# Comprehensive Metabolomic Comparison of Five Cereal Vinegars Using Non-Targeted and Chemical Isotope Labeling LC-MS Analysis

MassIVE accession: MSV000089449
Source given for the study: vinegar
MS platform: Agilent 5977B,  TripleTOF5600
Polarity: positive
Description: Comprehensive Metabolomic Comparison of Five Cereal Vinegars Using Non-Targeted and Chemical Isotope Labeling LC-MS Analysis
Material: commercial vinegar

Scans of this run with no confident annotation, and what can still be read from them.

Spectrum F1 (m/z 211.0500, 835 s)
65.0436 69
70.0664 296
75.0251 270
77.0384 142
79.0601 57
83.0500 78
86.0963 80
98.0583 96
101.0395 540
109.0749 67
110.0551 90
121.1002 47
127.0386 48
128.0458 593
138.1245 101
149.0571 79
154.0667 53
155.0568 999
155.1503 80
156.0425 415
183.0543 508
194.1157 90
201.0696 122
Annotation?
Ion formula C12H7N2O2+; adduct and structure open. Another ion of the same compound would help confirm this. Some main peaks are unassigned, so the spectrum may be mixed.

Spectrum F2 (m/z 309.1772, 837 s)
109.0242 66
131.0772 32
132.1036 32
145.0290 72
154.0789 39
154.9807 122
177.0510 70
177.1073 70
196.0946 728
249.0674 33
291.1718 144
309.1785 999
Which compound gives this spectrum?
Ion formula probably C14H26N2NaO4+.
Peak assignments: 145.0290 C9H5O2+ | 196.0946 C8H15NNaO3+ | 309.1785 C14H26N2NaO4+ (precursor)

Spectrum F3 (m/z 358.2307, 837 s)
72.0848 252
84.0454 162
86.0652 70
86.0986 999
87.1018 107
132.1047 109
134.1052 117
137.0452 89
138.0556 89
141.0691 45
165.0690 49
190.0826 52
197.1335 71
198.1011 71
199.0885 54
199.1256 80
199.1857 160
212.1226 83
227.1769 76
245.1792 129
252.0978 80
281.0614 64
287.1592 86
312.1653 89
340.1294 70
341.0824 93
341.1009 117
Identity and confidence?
Small ions: 138.0556 C7H8NO2+, 84.0454 C4H6NO+. Often a marker: 84.0454 (glutamate or glutamine fragment); isomers are possible. No confident formula. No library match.

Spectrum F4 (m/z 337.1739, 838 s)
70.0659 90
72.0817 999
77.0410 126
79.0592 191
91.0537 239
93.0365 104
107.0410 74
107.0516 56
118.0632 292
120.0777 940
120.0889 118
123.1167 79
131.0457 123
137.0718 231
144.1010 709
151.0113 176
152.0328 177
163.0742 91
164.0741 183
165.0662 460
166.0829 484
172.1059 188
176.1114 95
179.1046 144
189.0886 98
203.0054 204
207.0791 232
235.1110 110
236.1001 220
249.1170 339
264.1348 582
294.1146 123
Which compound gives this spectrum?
C17H25N2O5+; most likely C17H24N2O5 as [M+H]+. No structure assigned. A better scan would help confirm this.
Peak assignments: 70.0659 C4H8N+ | 72.0817 C4H10N+ | 91.0537 C7H7+ | 123.1167 C9H15+ | 131.0457 C4H7N2O3+ | 137.0718 C7H9N2O+ | 144.1010 C7H14NO2+ | 165.0662 C8H9N2O2+ | 264.1348 C15H20O4+•
Possible structures for C17H24N2O5 [M+H]+ (probability): 0.18 CC(O)C(=O)NC(C(=O)NC(Cc1ccccc1)C(=O)O)C(C)C (in silico) | 0.82 something else

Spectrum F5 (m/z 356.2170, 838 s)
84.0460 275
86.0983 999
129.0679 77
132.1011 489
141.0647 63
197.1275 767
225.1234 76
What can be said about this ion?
Ion formula probably C17H30N3O5+. Another ion of the same compound would help confirm this. Some main peaks are unassigned, so the spectrum may be mixed.

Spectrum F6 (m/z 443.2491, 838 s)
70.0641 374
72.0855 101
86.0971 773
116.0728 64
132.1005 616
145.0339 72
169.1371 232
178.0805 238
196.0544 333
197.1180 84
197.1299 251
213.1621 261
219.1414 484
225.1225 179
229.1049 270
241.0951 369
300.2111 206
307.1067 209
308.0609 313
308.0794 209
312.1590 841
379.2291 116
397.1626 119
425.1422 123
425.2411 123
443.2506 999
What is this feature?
Mass differences fit H2O to 425.2411. Small ions: 86.0971 C5H12N+, 70.0641 C4H8N+. Often a marker: 86.0971 (leucine or isoleucine immonium), 70.0641 (proline immonium); isomers are possible. No confident formula. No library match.

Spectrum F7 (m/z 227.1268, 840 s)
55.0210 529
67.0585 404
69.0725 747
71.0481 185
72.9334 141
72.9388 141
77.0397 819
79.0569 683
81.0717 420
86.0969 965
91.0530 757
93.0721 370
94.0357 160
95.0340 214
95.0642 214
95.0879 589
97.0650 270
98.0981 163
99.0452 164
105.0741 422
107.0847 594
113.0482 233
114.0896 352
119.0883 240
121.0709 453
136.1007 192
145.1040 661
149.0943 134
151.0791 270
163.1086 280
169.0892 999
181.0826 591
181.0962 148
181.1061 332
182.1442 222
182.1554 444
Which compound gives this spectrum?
Small ions: 86.0969 C5H12N+. Often a marker: 86.0969 (leucine or isoleucine immonium); isomers are possible. No confident formula. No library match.

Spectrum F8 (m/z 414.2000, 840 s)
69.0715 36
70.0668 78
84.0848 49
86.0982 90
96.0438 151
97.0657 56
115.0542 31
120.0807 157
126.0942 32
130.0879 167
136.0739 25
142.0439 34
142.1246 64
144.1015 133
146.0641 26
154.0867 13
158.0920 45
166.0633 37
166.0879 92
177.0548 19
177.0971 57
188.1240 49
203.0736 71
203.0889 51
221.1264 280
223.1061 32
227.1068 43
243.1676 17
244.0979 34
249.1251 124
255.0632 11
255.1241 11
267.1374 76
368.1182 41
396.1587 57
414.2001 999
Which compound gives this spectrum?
C22H28N3O5+; most likely C22H27N3O5 as [M+H]+. No structure assigned.
Peak assignments: 96.0438 C5H6NO+ | 97.0657 C6H9O+ | 115.0542 C9H7+ | 120.0807 C8H10N+ | 144.1015 C7H14NO2+ | 154.0867 C8H12NO2+ | 158.0920 C6H12N3O2+ | 166.0633 C9H10O3+• | 177.0548 C10H9O3+ | 203.0736 C15H9N+• | 227.1068 C15H15O2+ | 244.0979 C14H14NO3+ | 249.1251 C13H17N2O3+ | 255.1241 C13H19O5+ | 267.1374 C18H19O2+ | 414.2001 C22H28N3O5+ (precursor)
Possible structures for C22H27N3O5 [M+H]+ (probability): 0.38 Thr-Phe-Phe, CC(O)C(N)C(=O)NC(Cc1ccccc1)C(=O)NC(Cc1ccccc1)C(=O)O | 0.62 something else

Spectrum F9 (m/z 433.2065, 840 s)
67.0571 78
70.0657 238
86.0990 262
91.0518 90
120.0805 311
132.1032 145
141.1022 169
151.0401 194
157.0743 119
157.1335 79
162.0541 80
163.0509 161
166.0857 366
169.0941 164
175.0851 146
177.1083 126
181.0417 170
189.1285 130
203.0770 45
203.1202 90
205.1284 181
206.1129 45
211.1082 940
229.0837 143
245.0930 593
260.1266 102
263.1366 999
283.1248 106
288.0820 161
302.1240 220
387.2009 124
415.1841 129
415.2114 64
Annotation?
Mass differences fit CH2O2 to 387.2009. Small ions: 120.0805 C8H10N+, 70.0657 C4H8N+. Often a marker: 120.0805 (phenylalanine immonium), 70.0657 (proline immonium); isomers are possible. Ranked ion formulas (unconfirmed): C21H29N4O6+ 0.16. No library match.

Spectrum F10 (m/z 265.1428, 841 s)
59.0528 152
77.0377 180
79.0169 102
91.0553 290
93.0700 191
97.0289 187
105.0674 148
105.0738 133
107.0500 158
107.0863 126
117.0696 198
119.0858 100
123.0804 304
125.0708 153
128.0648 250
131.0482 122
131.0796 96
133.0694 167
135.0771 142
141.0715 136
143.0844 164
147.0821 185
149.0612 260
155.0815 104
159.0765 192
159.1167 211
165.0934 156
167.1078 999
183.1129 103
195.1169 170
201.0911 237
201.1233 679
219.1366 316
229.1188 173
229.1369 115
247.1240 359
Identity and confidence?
C15H21O4+; most likely C15H20O4 as [M+H]+. No structure assigned.

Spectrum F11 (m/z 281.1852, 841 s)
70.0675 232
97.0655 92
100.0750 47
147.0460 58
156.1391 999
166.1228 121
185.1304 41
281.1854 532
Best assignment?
Small ions: 156.1391 C9H18NO+, 97.0655 C6H9O+. Ranked ion formulas (unconfirmed): C15H25N2O3+ 0.37. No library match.

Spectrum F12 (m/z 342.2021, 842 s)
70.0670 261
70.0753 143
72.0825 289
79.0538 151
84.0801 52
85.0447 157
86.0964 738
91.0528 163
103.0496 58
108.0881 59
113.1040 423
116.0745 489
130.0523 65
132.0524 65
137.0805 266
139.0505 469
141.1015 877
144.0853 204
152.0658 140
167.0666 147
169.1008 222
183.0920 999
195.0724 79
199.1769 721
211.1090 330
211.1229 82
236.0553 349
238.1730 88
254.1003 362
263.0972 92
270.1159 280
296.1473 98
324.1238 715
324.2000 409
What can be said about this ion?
Small ions: 103.0496 C3H7N2O2+, 86.0964 C5H12N+, 84.0801 C5H10N+, 79.0538 C6H7+. Often a marker: 86.0964 (leucine or isoleucine immonium); isomers are possible. No confident formula. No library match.

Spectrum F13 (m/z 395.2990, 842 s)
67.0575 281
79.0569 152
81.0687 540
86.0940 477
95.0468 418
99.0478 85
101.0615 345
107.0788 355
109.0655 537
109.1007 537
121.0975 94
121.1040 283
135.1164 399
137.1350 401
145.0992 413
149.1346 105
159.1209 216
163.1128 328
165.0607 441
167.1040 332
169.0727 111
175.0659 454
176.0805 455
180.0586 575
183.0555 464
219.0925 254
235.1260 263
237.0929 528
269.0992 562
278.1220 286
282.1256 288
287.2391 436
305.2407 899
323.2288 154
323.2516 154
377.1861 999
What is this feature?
Small ions: 163.1128 C11H15O+, 135.1164 C10H15+, 109.1007 C8H13+, 109.0655 C7H9O+. No confident formula. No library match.

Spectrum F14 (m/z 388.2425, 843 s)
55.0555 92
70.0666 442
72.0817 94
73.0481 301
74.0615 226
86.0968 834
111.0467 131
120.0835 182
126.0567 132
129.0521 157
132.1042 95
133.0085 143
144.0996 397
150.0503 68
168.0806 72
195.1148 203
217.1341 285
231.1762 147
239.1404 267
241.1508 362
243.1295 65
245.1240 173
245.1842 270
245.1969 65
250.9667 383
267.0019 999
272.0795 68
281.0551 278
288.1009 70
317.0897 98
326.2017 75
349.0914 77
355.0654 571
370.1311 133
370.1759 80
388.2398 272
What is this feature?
Small ions: 86.0968 C5H12N+, 72.0817 C4H10N+. Often a marker: 86.0968 (leucine or isoleucine immonium); isomers are possible. No confident formula. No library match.

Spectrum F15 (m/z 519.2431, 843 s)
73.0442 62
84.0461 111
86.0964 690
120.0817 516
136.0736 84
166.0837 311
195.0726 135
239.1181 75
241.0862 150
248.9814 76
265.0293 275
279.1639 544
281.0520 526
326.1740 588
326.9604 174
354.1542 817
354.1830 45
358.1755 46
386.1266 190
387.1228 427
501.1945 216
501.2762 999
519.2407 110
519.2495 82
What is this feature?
Ion formula probably C25H35N4O8+.
Peak assignments: 86.0964 C5H12N+ | 120.0817 C8H10N+ | 195.0726 C4H11N4O5+ | 239.1181 C15H15N2O+ | 241.0862 C15H13O3+ | 279.1639 C19H21NO+• | 281.0520 C10H9N4O6+ | 354.1542 C17H24NO7+ | 358.1755 C19H24N3O4+ | 386.1266 C23H18N2O4+• | 387.1228 C22H17N3O4+• | 519.2407 C25H35N4O8+ (precursor) | 519.2495 C25H35N4O8+ (precursor)

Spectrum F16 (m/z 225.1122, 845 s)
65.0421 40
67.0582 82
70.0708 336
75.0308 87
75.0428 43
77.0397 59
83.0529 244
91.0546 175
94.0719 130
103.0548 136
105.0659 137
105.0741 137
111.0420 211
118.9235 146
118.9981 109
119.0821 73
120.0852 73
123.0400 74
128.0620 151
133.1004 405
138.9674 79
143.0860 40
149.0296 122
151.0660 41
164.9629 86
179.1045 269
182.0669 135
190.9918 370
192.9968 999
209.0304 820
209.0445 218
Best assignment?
Small ions: 103.0548 C8H7+, 91.0546 C7H7+, 77.0397 C6H5+. Often a marker: 91.0546 (benzyl or tropylium); isomers are possible. No confident formula. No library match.
